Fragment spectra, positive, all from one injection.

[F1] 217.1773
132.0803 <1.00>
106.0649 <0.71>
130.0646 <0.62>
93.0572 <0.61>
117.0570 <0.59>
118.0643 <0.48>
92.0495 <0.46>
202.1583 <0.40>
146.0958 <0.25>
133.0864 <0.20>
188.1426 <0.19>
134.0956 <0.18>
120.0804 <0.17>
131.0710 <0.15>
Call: Ion C15H22N+, likely [M+H]+ of C15H21N; structure open. What was isolated is the M+1 isotope of that ion. (p = 0.76). RT 7.5 min.

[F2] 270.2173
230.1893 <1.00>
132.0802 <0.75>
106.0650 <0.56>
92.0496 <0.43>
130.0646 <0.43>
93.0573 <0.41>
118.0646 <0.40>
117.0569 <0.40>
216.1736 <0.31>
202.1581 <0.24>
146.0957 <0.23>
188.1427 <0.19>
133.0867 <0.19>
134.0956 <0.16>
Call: Fragments with one fitting formula: 106.0650 C7H8N+. No formula scored well. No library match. RT 7.5 min.

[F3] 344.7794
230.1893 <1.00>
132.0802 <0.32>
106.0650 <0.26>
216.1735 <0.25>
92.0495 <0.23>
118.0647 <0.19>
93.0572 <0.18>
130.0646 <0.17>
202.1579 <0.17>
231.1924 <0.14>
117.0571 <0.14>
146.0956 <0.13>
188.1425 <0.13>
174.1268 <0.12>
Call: Fragments with one fitting formula: 118.0647 C8H8N+, 106.0650 C7H8N+, 92.0495 C6H6N+. No formula scored well. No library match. RT 7.6 min.

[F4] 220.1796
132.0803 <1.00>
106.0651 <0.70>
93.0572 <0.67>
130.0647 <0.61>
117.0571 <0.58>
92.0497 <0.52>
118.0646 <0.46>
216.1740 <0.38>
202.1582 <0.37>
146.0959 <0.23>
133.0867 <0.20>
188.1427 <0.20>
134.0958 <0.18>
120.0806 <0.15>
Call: Fragments with one fitting formula: 118.0646 C8H8N+, 106.0651 C7H8N+, 92.0497 C6H6N+. Tentative formulas, best first: C13H22N3+ (66% of fragment height). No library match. RT 7.6 min.

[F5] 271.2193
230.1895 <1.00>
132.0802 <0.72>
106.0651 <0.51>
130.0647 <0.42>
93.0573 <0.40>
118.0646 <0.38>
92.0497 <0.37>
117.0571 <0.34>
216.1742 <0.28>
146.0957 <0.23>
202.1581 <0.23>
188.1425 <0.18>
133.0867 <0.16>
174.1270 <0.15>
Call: No formula scored well. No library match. RT 7.6 min.

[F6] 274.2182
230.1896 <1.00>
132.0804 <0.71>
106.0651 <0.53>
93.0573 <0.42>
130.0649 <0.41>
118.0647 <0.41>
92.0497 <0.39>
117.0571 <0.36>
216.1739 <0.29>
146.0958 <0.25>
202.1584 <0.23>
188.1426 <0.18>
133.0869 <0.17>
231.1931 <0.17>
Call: Fragments with one fitting formula: 106.0651 C7H8N+, 92.0497 C6H6N+. No formula scored well. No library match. RT 7.6 min.

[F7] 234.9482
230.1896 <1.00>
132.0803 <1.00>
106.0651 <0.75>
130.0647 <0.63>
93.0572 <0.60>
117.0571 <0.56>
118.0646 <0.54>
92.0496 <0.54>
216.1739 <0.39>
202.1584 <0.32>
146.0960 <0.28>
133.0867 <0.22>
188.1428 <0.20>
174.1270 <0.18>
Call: No formula scored well. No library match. RT 7.6 min.

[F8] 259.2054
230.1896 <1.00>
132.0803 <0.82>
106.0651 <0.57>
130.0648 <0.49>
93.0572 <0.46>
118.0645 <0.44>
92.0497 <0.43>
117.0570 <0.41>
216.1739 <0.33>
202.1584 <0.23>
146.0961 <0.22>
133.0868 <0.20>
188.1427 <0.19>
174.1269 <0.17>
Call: No formula scored well. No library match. RT 7.6 min.

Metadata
Organism: Lamellodysidea (sponge)
Preparation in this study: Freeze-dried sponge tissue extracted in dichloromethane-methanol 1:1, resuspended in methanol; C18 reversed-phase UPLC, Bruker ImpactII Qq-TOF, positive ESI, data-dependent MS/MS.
Sample metadata: material: frozen sponge tissue; setting: Solomon Islands; method: C18 reversed phase, positive ESI, Bruker ImpactII Qq-TOF; extract: dichloromethane-methanol (1:1)
Data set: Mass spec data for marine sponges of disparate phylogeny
